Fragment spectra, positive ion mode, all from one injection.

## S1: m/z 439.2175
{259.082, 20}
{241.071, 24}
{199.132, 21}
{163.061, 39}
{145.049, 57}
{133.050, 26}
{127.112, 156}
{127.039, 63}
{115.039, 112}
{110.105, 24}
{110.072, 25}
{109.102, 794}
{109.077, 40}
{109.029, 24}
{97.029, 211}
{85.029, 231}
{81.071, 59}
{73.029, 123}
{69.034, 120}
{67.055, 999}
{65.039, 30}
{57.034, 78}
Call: Likely formula C19H34O11 ([M+H]+, ion C19H35O11+). Class: Fatty Acyls. Energy setting: 27.5.
Peak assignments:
57.034 C3H5O+
67.055 C5H7+
69.034 C4H5O+
73.029 C3H5O2+
81.071 C6H9+
85.029 C4H5O2+
97.029 C5H5O2+
109.102 C8H13+
115.039 C5H7O3+
127.039 C6H7O3+
127.112 C8H15O+
145.049 C6H9O4+

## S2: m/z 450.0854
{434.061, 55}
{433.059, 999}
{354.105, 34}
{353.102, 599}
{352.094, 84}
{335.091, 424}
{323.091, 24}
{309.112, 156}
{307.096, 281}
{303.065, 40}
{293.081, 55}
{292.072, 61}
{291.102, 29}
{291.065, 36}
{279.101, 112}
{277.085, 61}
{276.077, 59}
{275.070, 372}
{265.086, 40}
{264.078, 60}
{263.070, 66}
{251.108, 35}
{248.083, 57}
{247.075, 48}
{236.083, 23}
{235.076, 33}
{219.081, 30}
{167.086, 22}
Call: Best ion formula, uncertain: C20H20NO9S+. Energy setting: 27.5.
Peak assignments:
247.075 C17H11O2+
263.070 C17H11O3+
265.086 C17H13O3+
275.070 C18H11O3+
277.085 C18H13O3+
279.101 C18H15O3+
293.081 C18H13O4+
307.096 C19H15O4+
309.112 C19H17O4+
353.102 C20H17O6+ loss of H3NO3S
433.059 C20H17O9S+ loss of NH3

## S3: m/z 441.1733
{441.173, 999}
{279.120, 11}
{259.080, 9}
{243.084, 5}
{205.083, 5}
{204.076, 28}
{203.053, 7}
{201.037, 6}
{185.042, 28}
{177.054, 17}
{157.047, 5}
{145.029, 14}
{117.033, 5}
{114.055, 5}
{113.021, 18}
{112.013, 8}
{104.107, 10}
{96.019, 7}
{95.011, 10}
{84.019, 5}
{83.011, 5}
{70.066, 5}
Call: Neutral losses: C6H10O5 to 279.120. Low-mass fragments fit 117.033 C8H5O+, 114.055 C5H8NO2+, 104.107 C5H14NO+. Possible markers: 104.107 (choline). Energy setting: 27.5.

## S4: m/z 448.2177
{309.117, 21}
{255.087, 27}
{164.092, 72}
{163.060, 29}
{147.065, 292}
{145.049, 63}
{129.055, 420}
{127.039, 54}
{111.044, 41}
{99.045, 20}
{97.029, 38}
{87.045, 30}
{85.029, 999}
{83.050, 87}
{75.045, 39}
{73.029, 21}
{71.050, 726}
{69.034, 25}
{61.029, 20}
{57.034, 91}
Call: [M+NH4]+ of C20H30O10; a weak lead is CC1OC(OC2C(O)C(CO)OC(OCCc3ccccc3)C2O)C(O)C(O)C1O or something close to it. Class: Organooxygen compounds. Energy setting: 27.5.
Ranked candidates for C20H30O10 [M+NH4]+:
2-Phenylethyl D-rutinoside, CC1OC(OCC2OC(OCCc3ccccc3)C(O)C(O)C2O)C(O)C(O)C1O 30%
CC1OC(OC2C(O)C(CO)OC(OCCc3ccccc3)C2O)C(O)C(O)C1O 5%
CC1OC(OC2C(OCCc3ccccc3)OC(CO)C(O)C2O)C(O)C(O)C1O 4%
not listed 61%
Peak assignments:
57.034 C3H5O+
71.050 C4H7O+
83.050 C5H7O+
85.029 C4H5O2+
111.044 C6H7O2+
127.039 C6H7O3+
129.055 C6H9O3+
145.049 C6H9O4+
147.065 C6H11O4+
164.092 C6H14NO4+

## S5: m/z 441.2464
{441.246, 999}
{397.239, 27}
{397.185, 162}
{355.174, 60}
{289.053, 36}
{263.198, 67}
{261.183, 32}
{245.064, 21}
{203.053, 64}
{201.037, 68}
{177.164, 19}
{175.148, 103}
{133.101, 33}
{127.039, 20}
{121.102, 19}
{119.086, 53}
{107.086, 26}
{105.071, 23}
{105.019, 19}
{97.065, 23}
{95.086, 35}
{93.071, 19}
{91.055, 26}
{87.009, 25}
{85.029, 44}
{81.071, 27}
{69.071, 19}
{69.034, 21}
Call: Neutral losses: C6H12O6 to 261.183. Low-mass fragments fit 133.101 C10H13+, 127.039 C6H7O3+, 121.102 C9H13+, 119.086 C9H11+, 107.086 C8H11+, 105.071 C8H9+, 105.019 C3H5O4+, 97.065 C6H9O+, 95.086 C7H11+. Energy setting: 27.5.

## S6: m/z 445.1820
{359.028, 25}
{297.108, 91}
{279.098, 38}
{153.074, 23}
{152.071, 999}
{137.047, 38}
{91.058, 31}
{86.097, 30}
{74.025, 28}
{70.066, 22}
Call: Low-mass fragments fit 152.071 C8H10NO2+. Tentative formulas, best first: C19H29N2O10+ 0.35. Energy setting: 27.5.

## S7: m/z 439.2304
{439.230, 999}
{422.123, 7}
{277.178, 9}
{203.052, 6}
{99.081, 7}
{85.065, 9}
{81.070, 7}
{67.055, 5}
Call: Likely formula C21H36O8 ([M+Na]+, ion C21H36NaO8+). Energy setting: 27.5.
Ranked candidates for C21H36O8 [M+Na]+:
CC(=CCCC(C)OC1OC(CO)C(O)C(O)C1O)CCC1CC(=O)OC1(C)C 46%
not listed 54%
Peak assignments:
67.055 C5H7+
81.070 C6H9+
85.065 C5H9O+
99.081 C6H11O+
203.052 C6H12NaO6+
277.178 C15H26NaO3+
439.230 C21H36NaO8+ precursor

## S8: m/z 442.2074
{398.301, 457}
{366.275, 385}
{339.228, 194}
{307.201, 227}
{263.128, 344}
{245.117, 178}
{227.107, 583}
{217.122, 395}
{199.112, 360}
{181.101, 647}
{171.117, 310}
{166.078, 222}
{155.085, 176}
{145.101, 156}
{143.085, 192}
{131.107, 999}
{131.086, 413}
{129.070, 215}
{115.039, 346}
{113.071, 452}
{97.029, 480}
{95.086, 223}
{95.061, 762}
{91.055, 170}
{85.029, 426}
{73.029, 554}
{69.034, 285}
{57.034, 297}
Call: Likely formula C21H28O9 ([M+NH4]+, ion C21H32NO9+). Energy setting: 27.5.
Ranked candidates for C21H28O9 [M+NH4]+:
8-Epicrepiside E, C=C1CC(O)C2C(=C)C(=O)OC2C2C(=C)C(OC3OC(CO)C(O)C(O)C3O)CC12 21%
C=C1CC(OC2OC(CO)C(O)C(O)C2O)C2C(=C)C(=O)OC2C2C(=C)C(O)CC12 13%
C=C1CC(O)C2C(=C)C(=O)OC2C2C(C)=C(OC3OC(CO)C(O)C(O)C3O)CC12 6%
C=C1C2CC2C2(C)CC3(OOC4OC(CO)C(O)C(O)C4O)OC(=O)C(C)=C3CC12 5%
not listed 55%
Peak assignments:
57.034 C3H5O+
69.034 C4H5O+
73.029 C3H5O2+
85.029 C4H5O2+
91.055 C7H7+
95.086 C7H11+
97.029 C5H5O2+
115.039 C5H7O3+
129.070 C10H9+
131.086 C10H11+
131.107 C7H15O2+
143.085 C11H11+
145.101 C11H13+
155.085 C12H11+
166.078 C13H10+•
171.117 C13H15+
181.101 C14H13+
199.112 C14H15O+
217.122 C14H17O2+
227.107 C15H15O2+
245.117 C15H17O3+
263.128 C15H19O4+

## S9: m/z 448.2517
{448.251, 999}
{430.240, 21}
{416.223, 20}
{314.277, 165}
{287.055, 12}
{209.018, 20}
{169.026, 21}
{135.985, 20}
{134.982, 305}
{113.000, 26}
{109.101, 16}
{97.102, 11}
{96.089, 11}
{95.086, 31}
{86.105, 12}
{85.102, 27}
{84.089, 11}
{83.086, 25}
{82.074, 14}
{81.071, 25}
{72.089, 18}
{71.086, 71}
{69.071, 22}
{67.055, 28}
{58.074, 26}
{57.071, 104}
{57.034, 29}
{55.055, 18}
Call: Low-mass fragments fit 109.101 C8H13+, 95.086 C7H11+, 83.086 C6H11+. Energy setting: 27.5.

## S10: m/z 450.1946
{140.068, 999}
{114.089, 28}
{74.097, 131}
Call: Tentative formulas, best first: C17H33NNaO11+ 0.24. Energy setting: 27.5.

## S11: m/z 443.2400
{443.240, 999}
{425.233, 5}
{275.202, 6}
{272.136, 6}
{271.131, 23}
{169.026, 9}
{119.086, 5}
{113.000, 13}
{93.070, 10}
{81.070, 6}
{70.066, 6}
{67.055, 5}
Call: Low-mass fragments fit 119.086 C9H11+, 93.070 C7H9+, 81.070 C6H9+. Energy setting: 27.5.

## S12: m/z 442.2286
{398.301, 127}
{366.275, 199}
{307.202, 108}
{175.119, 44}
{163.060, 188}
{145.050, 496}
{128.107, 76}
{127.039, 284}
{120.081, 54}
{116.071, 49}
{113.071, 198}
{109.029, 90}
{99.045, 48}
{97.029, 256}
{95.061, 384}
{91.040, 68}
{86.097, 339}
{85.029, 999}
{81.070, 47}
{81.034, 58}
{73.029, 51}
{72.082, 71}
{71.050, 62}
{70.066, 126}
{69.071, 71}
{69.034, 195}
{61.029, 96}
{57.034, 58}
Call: Best ion formula, uncertain: C18H36NO11+. Energy setting: 27.5.
Peak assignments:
57.034 C3H5O+
61.029 C2H5O2+
69.034 C4H5O+
69.071 C5H9+
71.050 C4H7O+
73.029 C3H5O2+
81.034 C5H5O+
81.070 C6H9+
85.029 C4H5O2+
91.040 C3H7O3+
97.029 C5H5O2+
99.045 C5H7O2+
109.029 C6H5O2+
127.039 C6H7O3+
145.050 C6H9O4+
163.060 C6H11O5+

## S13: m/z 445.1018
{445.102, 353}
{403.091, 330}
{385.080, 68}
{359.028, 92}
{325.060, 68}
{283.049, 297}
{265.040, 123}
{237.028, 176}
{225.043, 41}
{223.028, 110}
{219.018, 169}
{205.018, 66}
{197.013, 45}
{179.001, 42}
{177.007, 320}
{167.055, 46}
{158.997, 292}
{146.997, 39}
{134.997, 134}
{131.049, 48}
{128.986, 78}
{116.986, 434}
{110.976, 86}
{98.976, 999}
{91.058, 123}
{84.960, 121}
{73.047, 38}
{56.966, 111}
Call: Probably not a sample metabolite as such: calcium adduct ion, CaC17H25O11+. Energy setting: 27.5.

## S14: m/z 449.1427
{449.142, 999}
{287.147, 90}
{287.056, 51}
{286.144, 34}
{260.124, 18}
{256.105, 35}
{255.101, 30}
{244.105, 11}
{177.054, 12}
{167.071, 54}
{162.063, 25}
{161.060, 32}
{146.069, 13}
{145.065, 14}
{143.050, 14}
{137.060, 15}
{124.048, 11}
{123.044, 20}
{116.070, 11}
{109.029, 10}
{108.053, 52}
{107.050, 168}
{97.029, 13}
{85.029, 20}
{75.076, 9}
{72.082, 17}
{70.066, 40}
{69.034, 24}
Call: Low-mass fragments fit 167.071 C9H11O3+, 137.060 C8H9O2+, 123.044 C7H7O2+, 116.070 C5H10NO2+, 109.029 C6H5O2+, 107.050 C7H7O+. Energy setting: 27.5.

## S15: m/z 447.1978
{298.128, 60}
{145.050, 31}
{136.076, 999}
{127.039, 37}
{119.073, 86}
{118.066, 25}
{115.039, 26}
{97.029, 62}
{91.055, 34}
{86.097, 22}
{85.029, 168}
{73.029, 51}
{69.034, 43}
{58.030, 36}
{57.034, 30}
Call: Low-mass fragments fit 136.076 C8H10NO+, 97.029 C5H5O2+. Possible markers: 136.076 (tyrosine immonium). Tentative formulas, best first: C19H31N2O10+ 0.18. Energy setting: 27.5.

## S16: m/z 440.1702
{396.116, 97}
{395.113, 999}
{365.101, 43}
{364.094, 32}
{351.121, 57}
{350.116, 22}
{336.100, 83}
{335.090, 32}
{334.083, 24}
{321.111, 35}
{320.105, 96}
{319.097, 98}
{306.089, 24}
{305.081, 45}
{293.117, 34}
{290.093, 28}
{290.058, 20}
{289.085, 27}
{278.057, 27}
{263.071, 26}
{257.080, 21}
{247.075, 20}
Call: Best ion formula, uncertain: C24H26NO7+. Energy setting: 27.5.
Peak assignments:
305.081 C19H13O4+
319.097 C20H15O4+
395.113 C22H19O7+ loss of C2H7N

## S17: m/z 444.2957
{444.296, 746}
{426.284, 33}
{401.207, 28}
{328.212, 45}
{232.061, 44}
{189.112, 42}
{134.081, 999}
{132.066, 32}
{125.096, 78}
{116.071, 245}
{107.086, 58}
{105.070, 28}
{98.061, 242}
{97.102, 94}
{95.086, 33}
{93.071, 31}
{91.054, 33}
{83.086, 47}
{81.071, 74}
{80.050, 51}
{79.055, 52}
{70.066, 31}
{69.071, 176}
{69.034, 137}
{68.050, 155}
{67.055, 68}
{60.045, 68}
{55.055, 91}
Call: Likely formula C23H41NO7 ([M+H]+, ion C23H42NO7+). Energy setting: 27.5.
Peak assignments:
55.055 C4H7+
60.045 C2H6NO+
67.055 C5H7+
68.050 C4H6N+
69.034 C4H5O+
69.071 C5H9+
79.055 C6H7+
80.050 C5H6N+
81.071 C6H9+
83.086 C6H11+
97.102 C7H13+
98.061 C5H8NO+
107.086 C8H11+
116.071 C5H10NO2+
125.096 C8H13O+
134.081 C5H12NO3+
189.112 C9H17O4+
328.212 C17H30NO5+
444.296 C23H42NO7+ precursor

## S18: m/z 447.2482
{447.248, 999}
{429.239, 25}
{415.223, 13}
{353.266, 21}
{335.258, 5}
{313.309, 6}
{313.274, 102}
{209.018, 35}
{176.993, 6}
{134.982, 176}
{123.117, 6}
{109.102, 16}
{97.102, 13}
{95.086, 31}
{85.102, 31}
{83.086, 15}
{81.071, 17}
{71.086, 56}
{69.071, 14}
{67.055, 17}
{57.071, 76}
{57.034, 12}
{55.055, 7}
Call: [M+Na]+ of C20H41O7P; a weak lead is CCCCCCCCCCCCCCCC(=O)OCC(O)COP(=O)(O)OC or something close to it. Class: Glycerophospholipids. Energy setting: 27.5.
Ranked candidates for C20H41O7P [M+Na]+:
CCCCCCCCCCCCCCCC(=O)OCC(O)COP(=O)(O)OC 52%
CCCCCCCCCCCCCCCC(=O)OC(CO)COP(=O)(O)OC (in silico) 5%
not listed 43%
Peak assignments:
57.034 C3H5O+
57.071 C4H9+
67.055 C5H7+
69.071 C5H9+
71.086 C5H11+
81.071 C6H9+
83.086 C6H11+
85.102 C6H13+
95.086 C7H11+
97.102 C7H13+
109.102 C8H13+
134.982 CH5NaO4P+
209.018 C4H11NaO6P+
313.274 C19H37O3+
353.266 C19H38NaO4+ loss of CH3O3P
415.223 C19H37NaO6P+ loss of CH4O
429.239 C20H39NaO6P+ loss of H2O
447.248 C20H41NaO7P+ precursor

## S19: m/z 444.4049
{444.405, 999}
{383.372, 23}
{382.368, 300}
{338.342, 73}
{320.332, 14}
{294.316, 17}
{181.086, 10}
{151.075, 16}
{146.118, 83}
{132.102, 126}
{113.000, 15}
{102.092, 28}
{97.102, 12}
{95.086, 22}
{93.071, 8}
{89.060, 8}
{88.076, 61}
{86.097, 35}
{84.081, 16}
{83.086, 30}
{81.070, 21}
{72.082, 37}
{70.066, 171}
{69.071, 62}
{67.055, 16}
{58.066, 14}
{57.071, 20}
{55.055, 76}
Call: Best ion formula, uncertain: C26H54NO4+. Class: Organonitrogen compounds. Energy setting: 27.5.
Ranked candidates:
CCCCCCCCC=CCCCCCCCCN(CCOCCO)CCOCCO as [M+H]+ 35%
CCCCCCCCC=CCCCCCCCC[N+](CCO)(CCO)CCOCCO as [M]+ (in silico) 3%
not listed 62%
Peak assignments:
55.055 C4H7+
57.071 C4H9+
58.066 C3H8N+
67.055 C5H7+
69.071 C5H9+
70.066 C4H8N+
72.082 C4H10N+
81.070 C6H9+
83.086 C6H11+
84.081 C5H10N+
86.097 C5H12N+
88.076 C4H10NO+
95.086 C7H11+
97.102 C7H13+
102.092 C5H12NO+
132.102 C6H14NO2+
146.118 C7H16NO2+
151.075 C9H11O2+
294.316 C20H40N+
338.342 C22H44NO+
382.368 C24H48NO2+ loss of C2H6O2
444.405 C26H54NO4+ precursor

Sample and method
Source given for the study: Rostellularia procumbens
Acquired on: Q Exactive
Title: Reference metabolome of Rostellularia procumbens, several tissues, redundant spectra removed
